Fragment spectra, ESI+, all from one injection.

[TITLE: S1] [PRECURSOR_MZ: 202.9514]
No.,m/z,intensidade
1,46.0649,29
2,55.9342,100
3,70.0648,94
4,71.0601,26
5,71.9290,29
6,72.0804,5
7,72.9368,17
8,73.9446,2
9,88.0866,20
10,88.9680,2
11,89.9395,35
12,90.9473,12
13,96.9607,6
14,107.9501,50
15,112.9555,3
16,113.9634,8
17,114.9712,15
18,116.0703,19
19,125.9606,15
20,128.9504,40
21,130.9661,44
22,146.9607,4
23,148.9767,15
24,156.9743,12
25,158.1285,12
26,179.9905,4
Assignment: Losses from the precursor: C2H2O3 to 128.9504.

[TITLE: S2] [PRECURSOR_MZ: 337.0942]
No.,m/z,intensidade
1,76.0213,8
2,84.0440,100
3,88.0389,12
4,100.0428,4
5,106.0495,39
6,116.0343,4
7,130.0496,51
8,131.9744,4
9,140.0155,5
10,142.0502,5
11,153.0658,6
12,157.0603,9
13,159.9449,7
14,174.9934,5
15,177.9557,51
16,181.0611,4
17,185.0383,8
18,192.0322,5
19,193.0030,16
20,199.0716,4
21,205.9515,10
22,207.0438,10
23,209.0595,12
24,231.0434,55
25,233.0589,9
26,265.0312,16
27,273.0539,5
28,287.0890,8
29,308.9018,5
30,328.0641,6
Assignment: Fragments with one fitting formula: 157.0603 C6H9N2O3+, 153.0658 C7H9N2O2+, 130.0496 C5H8NO3+, 106.0495 C3H8NO3+, 88.0389 C3H6NO2+, 84.0440 C4H6NO+.

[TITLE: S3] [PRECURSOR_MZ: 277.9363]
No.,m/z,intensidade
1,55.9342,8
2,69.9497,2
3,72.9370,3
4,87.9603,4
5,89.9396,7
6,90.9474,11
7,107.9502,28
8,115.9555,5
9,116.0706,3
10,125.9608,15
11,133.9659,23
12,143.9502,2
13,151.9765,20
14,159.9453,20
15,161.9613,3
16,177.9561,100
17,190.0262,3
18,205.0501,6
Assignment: Likely inorganic or metal-containing ion.

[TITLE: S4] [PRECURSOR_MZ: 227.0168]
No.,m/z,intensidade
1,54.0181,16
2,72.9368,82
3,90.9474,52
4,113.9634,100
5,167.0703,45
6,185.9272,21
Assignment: Composition C7H8NaO7+; not identified further. This ion alone may not settle the call. Much of the strong signal is not assigned to this ion.

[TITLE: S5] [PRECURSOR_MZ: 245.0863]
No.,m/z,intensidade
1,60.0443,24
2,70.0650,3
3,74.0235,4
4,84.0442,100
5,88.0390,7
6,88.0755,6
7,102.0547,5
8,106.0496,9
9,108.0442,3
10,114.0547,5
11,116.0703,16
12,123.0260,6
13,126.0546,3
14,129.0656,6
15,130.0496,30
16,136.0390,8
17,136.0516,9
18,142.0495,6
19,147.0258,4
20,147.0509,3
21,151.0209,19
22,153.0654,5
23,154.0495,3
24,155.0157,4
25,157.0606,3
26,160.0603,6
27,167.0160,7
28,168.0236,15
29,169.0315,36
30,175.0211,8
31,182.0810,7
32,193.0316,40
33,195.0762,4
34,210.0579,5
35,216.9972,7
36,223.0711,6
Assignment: Fragments with one fitting formula: 160.0603 C6H10NO4+, 142.0495 C6H8NO3+, 130.0496 C5H8NO3+, 129.0656 C5H9N2O2+, 116.0703 C5H10NO2+, 114.0547 C5H8NO2+, 106.0496 C3H8NO3+, 88.0755 C4H10NO+, 88.0390 C3H6NO2+, 84.0442 C4H6NO+, 60.0443 C2H6NO+.

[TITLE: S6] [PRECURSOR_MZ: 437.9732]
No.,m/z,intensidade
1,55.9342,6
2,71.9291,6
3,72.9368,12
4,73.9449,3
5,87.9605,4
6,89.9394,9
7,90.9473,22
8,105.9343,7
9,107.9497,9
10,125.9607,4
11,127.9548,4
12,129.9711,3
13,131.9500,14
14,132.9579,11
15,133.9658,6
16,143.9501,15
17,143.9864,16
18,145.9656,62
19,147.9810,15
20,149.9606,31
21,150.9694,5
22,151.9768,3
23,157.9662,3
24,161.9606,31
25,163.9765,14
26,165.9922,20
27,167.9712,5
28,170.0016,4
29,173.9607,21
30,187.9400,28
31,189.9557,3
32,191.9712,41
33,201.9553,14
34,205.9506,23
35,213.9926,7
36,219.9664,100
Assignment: Likely inorganic or metal-containing ion.

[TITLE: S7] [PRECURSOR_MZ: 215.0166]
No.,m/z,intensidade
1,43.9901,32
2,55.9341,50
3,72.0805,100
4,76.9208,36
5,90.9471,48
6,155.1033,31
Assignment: Composition C6H8NaO7+; not identified further. This ion alone may not settle the call. Much of the strong signal is not assigned to this ion.

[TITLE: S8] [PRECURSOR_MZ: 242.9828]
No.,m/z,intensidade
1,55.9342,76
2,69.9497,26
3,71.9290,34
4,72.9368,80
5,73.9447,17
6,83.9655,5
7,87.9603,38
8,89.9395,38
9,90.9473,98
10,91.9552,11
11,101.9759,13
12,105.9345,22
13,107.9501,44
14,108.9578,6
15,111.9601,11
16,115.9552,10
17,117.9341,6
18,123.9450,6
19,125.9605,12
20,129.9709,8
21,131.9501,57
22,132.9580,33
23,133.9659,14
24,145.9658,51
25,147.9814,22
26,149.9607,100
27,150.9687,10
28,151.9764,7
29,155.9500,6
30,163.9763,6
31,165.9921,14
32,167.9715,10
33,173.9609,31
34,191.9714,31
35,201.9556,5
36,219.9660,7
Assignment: Likely inorganic or metal-containing ion.

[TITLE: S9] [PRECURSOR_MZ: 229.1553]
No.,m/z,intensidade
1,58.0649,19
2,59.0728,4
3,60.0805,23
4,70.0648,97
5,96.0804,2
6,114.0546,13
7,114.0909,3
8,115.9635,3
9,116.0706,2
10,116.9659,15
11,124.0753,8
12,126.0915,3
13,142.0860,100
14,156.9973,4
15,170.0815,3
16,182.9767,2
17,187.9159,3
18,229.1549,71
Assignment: [M]+ of C11H21N2O3; best candidate, uncertain: Tmap, CC(C(=O)N1CCCC1C(=O)[O-])[N+](C)(C)C. Likely class: Carboxylic acids and derivatives.
Annotated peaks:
- m/z 58.0649 C3H8N+
- m/z 60.0805 C3H10N+
- m/z 70.0648 C4H8N+
- m/z 114.0546 C5H8NO2+
- m/z 124.0753 C7H10NO+
- m/z 142.0860 C7H12NO2+ (C4H9NO lost)
- m/z 229.1549 C11H21N2O3+ (precursor)
Candidates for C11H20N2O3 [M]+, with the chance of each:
- 0.69 Tmap, CC(C(=O)N1CCCC1C(=O)[O-])[N+](C)(C)C
- 0.31 something else

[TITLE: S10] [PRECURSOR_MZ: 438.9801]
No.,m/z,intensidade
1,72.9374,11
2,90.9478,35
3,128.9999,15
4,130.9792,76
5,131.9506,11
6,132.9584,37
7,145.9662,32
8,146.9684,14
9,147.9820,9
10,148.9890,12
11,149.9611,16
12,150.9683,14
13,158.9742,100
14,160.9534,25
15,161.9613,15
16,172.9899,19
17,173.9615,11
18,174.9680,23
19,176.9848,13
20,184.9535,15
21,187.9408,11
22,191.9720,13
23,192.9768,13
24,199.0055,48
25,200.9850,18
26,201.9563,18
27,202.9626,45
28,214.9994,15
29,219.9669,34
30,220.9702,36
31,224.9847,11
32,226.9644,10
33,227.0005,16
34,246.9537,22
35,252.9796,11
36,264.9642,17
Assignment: Likely inorganic or metal-containing ion.

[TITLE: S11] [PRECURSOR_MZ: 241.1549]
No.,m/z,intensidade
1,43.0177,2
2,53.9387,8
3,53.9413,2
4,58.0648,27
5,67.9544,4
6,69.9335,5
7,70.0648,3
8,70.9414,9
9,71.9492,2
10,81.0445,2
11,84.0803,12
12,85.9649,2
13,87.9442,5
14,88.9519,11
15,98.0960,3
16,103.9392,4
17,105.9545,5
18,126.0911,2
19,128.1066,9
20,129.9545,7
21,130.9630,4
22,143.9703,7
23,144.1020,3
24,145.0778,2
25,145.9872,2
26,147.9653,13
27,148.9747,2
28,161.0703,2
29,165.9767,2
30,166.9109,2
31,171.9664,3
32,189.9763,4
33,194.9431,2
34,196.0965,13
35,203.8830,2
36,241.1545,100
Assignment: Composition C12H21N2O3+; not identified further.

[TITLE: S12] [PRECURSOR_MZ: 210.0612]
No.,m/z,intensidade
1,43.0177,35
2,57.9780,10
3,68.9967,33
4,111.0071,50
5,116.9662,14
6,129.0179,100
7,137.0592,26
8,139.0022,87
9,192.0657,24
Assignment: [M+NH4]+ of C6H8O7, probably Citric acid, O=C(O)CC(O)(CC(=O)O)C(=O)O.
Annotated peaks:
- m/z 43.0177 C2H3O+
- m/z 68.9967 C3HO2+
- m/z 111.0071 C5H3O3+ (CH9NO4 lost)
- m/z 129.0179 C5H5O4+ (CH7NO3 lost)
Candidates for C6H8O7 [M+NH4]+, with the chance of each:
- 0.71 Citric acid, O=C(O)CC(O)(CC(=O)O)C(=O)O
- 0.06 2-(dioxiran-3-ylmethyl)-2-hydroxybutanedioic acid, O=C(O)CC(O)(CC1OO1)C(=O)O
- 0.06 2-[(3R)-3,5,5-trihydroxy-2-oxooxolan-3-yl]acetic acid, O=C(O)CC1(O)CC(O)(O)OC1=O
- 0.17 something else

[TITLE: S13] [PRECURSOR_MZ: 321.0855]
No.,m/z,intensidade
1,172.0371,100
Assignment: Tentative composition C16H14N2NaO4+. This scan alone may not settle the call.
Annotated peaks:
- m/z 172.0371 C8H7NNaO2+

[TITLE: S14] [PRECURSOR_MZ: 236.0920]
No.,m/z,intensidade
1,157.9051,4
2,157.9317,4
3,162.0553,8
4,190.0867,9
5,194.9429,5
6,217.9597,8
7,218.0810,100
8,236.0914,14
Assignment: Likely formula C12H13NO4 ([M+H]+, ion C12H14NO4+).
Annotated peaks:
- m/z 162.0553 C9H8NO2+ (C3H6O2 lost)
- m/z 190.0867 C11H12NO2+ (CH2O2 lost)
- m/z 218.0810 C12H12NO3+ (H2O lost)
- m/z 236.0914 C12H14NO4+ (precursor)

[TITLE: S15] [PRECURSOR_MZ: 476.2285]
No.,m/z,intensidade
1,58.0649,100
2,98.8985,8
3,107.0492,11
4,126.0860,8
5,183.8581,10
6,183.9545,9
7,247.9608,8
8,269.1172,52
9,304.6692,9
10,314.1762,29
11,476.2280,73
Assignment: Fragments with one fitting formula: 107.0492 C7H7O+, 58.0649 C3H8N+.

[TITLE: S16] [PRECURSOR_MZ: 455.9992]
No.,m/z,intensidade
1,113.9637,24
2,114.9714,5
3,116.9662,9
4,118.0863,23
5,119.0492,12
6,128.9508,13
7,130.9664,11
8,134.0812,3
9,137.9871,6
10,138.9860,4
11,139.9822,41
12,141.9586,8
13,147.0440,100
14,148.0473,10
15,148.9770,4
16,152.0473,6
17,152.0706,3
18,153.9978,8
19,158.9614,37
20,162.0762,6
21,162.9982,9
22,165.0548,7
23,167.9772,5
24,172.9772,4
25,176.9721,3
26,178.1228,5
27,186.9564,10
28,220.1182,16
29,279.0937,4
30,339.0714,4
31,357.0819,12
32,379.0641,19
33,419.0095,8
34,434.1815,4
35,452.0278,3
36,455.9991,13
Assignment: Fragments with one fitting formula: 162.0762 C6H12NO4+, 118.0863 C5H12NO2+. Formula candidates: C15H10N3O12S+ 0.08.
